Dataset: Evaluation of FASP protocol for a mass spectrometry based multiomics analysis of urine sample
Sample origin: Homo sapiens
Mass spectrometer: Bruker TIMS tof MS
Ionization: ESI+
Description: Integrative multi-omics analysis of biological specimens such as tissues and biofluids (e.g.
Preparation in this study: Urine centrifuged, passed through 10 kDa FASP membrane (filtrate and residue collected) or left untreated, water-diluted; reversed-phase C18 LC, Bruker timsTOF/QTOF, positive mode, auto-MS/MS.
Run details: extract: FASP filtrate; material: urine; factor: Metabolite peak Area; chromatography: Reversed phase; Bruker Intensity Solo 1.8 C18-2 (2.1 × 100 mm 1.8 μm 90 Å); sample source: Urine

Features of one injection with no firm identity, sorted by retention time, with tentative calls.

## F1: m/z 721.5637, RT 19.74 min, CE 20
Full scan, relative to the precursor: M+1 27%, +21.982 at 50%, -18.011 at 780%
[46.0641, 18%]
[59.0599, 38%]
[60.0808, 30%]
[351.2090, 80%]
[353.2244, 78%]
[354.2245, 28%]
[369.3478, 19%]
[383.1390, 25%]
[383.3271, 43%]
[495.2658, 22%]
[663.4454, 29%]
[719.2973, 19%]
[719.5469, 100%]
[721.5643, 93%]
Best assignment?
By mass alone: 60.0808 C3H10N+, 59.0599 C2H7N2+, 46.0641 C2H8N+. No formula scored well. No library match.

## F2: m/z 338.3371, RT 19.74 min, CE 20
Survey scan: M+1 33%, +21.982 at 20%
[41.0309, 7%]
[57.0330, 24%] C3H5O+
[57.0695, 100%] C4H9+
[78.8693, 7%]
[109.0997, 27%] C8H13+
[154.0314, 7%]
[181.1541, 30%]
[195.1690, 17%]
[206.1951, 19%]
[230.9338, 7%]
[234.9686, 7%]
[247.1841, 7%]
[321.3102, 53%] C22H41O+ (NH3 lost)
[338.3369, 32%] C22H44NO+ precursor
Which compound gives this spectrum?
Ion formula probably C22H44NO+. This scan alone may not settle the call.

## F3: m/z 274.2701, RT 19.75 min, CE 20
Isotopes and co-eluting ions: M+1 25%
[41.0371, 9%] C3H5+
[42.0342, 10%] C2H4N+
[43.0556, 8%] C3H7+
[55.0404, 8%]
[56.0475, 10%] C3H6N+
[57.0688, 27%] C4H9+
[71.0845, 9%] C5H11+
[98.1053, 2%]
[101.9771, 2%]
[160.0185, 2%]
[255.2503, 8%]
[256.1807, 8%]
[256.2581, 4%]
[274.2705, 100%] C16H36NO2+ precursor
What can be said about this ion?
Likely formula C16H35NO2 ([M+H]+, ion C16H36NO2+). This scan alone may not settle the call.

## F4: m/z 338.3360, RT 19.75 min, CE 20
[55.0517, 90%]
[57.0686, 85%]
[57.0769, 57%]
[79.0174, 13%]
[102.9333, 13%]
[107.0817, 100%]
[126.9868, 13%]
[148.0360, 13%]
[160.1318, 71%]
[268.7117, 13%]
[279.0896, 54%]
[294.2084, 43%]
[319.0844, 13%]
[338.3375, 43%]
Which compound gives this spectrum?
Ion formula probably C22H44NO+. This scan alone may not settle the call. Some main peaks are unassigned, so the spectrum may be mixed.

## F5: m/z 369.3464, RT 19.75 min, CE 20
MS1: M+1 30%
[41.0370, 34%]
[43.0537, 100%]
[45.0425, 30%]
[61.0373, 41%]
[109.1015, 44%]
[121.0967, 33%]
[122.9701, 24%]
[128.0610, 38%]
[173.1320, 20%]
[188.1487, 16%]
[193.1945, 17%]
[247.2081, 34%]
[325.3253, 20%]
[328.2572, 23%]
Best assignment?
By mass alone: 109.1015 C8H13+, 43.0537 C3H7+, 41.0370 C3H5+. No formula scored well. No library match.

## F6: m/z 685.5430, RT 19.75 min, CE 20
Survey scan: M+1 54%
[109.0986, 2%]
[317.2036, 74%] C18H30NaO3+
[318.2064, 21%]
[319.2186, 5%]
[685.5426, 100%] C45H74NaO3+ precursor
Identity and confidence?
Likely formula C45H74O3 ([M+Na]+, ion C45H74NaO3+). Likely class: Steroids and steroid derivatives.

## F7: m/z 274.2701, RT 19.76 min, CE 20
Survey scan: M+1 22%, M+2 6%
[41.0389, 16%] C3H5+
[42.0314, 13%]
[43.0542, 37%] C3H7+
[57.0689, 20%] C4H9+
[70.0621, 4%]
[88.0734, 10%] C4H10NO+
[106.0794, 21%]
[127.0947, 15%]
[133.0837, 16%]
[151.0714, 15%]
[188.0758, 13%]
[255.2523, 14%]
[256.2631, 19%] C16H34NO+ (H2O lost)
[274.2704, 100%] C16H36NO2+ precursor
Identity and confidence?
Ion formula probably C16H36NO2+.
Structure candidates, most likely first: Lauryldiethanolamine, CCCCCCCCCCCCN(CCO)CCO as [M+H]+ 15%; Palmitic acid, CCCCCCCCCCCCCCCC(=O)O as [M+NH4]+ 3%; other 82%

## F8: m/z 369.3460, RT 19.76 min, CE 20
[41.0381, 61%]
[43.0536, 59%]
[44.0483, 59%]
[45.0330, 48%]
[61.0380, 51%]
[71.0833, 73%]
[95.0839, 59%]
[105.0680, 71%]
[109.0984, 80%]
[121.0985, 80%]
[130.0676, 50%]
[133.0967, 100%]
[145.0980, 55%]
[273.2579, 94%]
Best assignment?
Ion formula probably C27H45+. This spectrum alone may not be enough to confirm it. The spectrum may be mixed.

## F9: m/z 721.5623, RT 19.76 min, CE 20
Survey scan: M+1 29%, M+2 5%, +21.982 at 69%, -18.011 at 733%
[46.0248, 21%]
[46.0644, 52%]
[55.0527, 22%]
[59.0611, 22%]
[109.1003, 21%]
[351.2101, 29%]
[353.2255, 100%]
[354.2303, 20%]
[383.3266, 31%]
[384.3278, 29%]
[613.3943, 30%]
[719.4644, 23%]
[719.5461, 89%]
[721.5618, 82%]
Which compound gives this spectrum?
By mass alone: 59.0611 C2H7N2+, 55.0527 C4H7+, 46.0644 C2H8N+. No formula scored well. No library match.

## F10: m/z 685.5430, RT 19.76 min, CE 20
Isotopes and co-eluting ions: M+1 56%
[105.0675, 2%]
[109.1003, 1%]
[317.2041, 63%] C18H30NaO3+
[318.2082, 8%]
[319.2147, 3%]
[685.5432, 100%] C45H74NaO3+ precursor
Annotation?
Likely formula C45H74O3 ([M+Na]+, ion C45H74NaO3+). Likely class: Steroids and steroid derivatives.

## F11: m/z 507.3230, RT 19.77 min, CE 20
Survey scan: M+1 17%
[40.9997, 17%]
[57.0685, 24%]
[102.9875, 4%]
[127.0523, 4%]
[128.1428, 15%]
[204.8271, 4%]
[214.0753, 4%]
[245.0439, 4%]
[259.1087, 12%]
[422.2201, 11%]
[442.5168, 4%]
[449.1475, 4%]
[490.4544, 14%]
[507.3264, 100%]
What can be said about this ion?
By mass alone: 128.1428 C8H18N+, 57.0685 C4H9+. No formula scored well. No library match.

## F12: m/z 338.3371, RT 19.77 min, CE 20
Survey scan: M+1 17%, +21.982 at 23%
[41.0420, 73%]
[42.0430, 93%]
[45.0334, 63%] C2H5O+
[46.0760, 13%]
[53.0010, 60%] C3HO+
[55.0168, 79%] C3H3O+
[60.0795, 72%] C3H10N+
[69.0700, 100%] C5H9+
[114.9705, 13%]
[179.1797, 51%] C13H23+
[209.1892, 69%] C14H25O+
[320.2958, 64%]
[321.3114, 54%] C22H41O+ (NH3 lost)
[338.3376, 67%] C22H44NO+ precursor
Which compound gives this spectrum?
Ion formula probably C22H44NO+. This scan alone may not settle the call.

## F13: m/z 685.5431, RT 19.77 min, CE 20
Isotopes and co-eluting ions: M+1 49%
[119.0831, 2%]
[133.0963, 2%]
[147.1150, 1%]
[148.1184, 2%]
[161.1290, 2%]
[173.1845, 1%]
[317.2035, 65%] C18H30NaO3+
[318.2071, 14%]
[319.2201, 6%] C18H32NaO3+
[683.4220, 2%]
[685.5437, 100%] C45H74NaO3+ precursor
Best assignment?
Likely formula C45H74O3 ([M+Na]+, ion C45H74NaO3+). Likely class: Steroids and steroid derivatives.

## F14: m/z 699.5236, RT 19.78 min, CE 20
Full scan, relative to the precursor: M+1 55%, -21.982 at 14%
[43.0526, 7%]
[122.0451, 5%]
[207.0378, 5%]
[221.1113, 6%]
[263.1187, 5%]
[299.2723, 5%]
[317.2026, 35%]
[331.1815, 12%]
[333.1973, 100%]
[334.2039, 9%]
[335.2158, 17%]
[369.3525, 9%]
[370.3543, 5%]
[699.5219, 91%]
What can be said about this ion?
Ion formula probably C45H72NaO4+. Some main peaks are unassigned, so the spectrum may be mixed.

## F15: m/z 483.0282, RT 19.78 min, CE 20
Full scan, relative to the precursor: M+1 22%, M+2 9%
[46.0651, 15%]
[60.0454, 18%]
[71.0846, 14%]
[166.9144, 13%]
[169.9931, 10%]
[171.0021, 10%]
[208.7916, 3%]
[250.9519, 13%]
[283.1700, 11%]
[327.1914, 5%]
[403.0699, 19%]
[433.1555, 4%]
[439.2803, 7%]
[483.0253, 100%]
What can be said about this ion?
By mass alone: 71.0846 C5H11+, 60.0454 C2H6NO+, 46.0651 C2H8N+. No formula scored well. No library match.

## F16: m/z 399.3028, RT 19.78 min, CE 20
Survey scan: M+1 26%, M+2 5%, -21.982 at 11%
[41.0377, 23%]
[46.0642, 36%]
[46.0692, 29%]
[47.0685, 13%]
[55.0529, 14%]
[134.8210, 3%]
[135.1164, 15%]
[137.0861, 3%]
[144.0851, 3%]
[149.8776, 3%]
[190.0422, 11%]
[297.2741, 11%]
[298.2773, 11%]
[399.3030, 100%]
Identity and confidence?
By mass alone: 55.0529 C4H7+, 46.0642 C2H8N+, 41.0377 C3H5+. No formula scored well. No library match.

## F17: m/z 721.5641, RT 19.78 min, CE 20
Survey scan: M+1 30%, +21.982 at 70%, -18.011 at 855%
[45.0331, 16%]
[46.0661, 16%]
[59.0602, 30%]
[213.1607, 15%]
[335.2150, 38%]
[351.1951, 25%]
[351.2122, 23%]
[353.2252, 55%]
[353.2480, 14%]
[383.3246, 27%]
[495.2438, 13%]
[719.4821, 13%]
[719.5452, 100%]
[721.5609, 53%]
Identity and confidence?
By mass alone: 59.0602 C2H7N2+, 46.0661 C2H8N+, 45.0331 C2H5O+. No formula scored well. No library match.

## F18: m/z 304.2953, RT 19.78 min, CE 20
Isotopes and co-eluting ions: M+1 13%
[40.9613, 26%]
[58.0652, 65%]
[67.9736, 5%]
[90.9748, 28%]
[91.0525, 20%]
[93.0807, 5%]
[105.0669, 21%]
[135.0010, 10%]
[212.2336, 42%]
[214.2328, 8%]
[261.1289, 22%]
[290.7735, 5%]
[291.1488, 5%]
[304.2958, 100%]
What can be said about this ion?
Tentatively Benzododecinium, CCCCCCCCCCCC[N+](C)(C)Cc1ccccc1 or a related isomer (C21H38N, [M]+).

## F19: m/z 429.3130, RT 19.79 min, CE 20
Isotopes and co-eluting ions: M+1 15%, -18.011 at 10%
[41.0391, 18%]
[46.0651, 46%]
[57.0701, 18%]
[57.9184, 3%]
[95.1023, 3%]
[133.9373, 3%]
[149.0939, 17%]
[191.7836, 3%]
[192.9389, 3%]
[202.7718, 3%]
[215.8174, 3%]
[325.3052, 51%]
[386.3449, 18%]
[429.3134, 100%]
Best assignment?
By mass alone: 57.0701 C4H9+, 46.0651 C2H8N+, 41.0391 C3H5+. No formula scored well. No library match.

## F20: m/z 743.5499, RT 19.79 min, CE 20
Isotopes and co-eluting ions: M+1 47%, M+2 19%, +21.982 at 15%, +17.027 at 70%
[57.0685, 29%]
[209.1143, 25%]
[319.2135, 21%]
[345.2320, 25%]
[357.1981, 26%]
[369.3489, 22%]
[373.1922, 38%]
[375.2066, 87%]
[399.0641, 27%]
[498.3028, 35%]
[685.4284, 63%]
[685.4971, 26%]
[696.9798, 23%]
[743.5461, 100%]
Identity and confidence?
By mass alone: 57.0685 C4H9+. No formula scored well. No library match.

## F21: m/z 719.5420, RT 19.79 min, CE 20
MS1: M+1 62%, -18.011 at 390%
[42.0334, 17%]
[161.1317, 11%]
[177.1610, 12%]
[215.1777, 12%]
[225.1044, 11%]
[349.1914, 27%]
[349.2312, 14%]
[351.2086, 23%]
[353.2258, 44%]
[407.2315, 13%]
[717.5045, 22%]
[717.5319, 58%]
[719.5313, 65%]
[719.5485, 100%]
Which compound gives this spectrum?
By mass alone: 42.0334 C2H4N+. No formula scored well. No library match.

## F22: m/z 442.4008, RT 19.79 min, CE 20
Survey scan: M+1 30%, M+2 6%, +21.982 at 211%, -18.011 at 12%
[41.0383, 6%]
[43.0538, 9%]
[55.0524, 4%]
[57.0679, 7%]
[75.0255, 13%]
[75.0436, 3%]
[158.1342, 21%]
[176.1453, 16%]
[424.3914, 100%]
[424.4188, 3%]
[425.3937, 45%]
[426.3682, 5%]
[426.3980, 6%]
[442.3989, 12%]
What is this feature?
Precursor loses H2O to 424.3914. By mass alone: 57.0679 C4H9+, 43.0538 C3H7+, 41.0383 C3H5+. No formula scored well. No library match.

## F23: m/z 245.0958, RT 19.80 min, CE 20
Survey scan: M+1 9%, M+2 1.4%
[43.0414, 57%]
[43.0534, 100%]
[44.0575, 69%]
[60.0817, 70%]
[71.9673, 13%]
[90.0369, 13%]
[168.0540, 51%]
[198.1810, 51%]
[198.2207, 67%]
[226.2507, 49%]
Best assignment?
By mass alone: 60.0817 C3H10N+, 43.0534 C3H7+. No formula scored well. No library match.

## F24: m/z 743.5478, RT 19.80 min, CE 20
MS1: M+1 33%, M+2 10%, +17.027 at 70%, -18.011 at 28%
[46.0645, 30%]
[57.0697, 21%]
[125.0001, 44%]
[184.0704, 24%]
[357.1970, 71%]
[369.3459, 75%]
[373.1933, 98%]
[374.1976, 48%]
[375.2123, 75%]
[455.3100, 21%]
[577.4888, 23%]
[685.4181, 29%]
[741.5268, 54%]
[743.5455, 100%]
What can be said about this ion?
By mass alone: 57.0697 C4H9+, 46.0645 C2H8N+. No formula scored well. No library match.

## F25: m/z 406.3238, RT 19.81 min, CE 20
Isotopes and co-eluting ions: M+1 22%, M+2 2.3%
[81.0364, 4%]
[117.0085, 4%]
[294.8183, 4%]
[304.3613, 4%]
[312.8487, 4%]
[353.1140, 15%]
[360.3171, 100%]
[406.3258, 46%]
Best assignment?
Precursor loses CH2O2 to 360.3171. Tentative formulas, best first: C20H44N3O5+ 0.12. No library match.

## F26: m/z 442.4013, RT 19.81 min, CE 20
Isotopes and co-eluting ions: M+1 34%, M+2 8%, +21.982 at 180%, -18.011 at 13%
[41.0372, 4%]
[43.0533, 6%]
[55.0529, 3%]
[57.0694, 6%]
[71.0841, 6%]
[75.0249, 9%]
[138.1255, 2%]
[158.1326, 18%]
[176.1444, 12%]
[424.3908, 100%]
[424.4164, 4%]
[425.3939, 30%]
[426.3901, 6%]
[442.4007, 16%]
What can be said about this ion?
Precursor loses H2O to 424.3908. By mass alone: 71.0841 C5H11+, 57.0694 C4H9+, 43.0533 C3H7+. No formula scored well. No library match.

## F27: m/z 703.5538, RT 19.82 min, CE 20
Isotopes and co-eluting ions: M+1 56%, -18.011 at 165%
[40.9605, 3%]
[184.0696, 3%]
[221.1114, 2%]
[225.1078, 3%] C10H18NaO4+
[317.2022, 3%]
[332.1878, 3%]
[333.1983, 16%] C18H30NaO4+
[334.2004, 6%]
[335.2144, 57%] C18H32NaO4+
[336.2172, 10%]
[337.2242, 2%]
[701.5373, 28%]
[701.6808, 2%]
[703.5527, 100%] C45H76NaO4+ precursor
What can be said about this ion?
Likely formula C45H76O4 ([M+Na]+, ion C45H76NaO4+). This scan alone may not settle the call.

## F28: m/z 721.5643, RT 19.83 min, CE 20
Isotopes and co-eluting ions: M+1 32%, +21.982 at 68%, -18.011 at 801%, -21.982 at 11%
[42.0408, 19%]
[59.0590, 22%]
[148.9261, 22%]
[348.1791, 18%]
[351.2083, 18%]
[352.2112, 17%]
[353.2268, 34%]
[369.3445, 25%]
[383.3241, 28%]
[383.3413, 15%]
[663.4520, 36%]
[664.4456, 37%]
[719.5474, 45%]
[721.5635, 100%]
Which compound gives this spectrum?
Ion formula probably C45H78NaO5+. Another ion of the same compound would help confirm this.

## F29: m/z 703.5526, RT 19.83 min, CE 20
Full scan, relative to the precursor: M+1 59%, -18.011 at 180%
[145.9590, 3%]
[147.1142, 4%]
[187.1454, 4%]
[195.0953, 5%]
[317.2052, 4%] C18H30NaO3+
[322.0933, 2%]
[333.1993, 32%] C18H30NaO4+
[334.2028, 6%]
[335.2147, 69%] C18H32NaO4+
[336.2180, 26%]
[355.2087, 2%]
[701.5367, 24%]
[701.5704, 2%]
[703.5535, 100%] C45H76NaO4+ precursor
What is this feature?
Likely formula C45H76O4 ([M+Na]+, ion C45H76NaO4+). This scan alone may not settle the call.
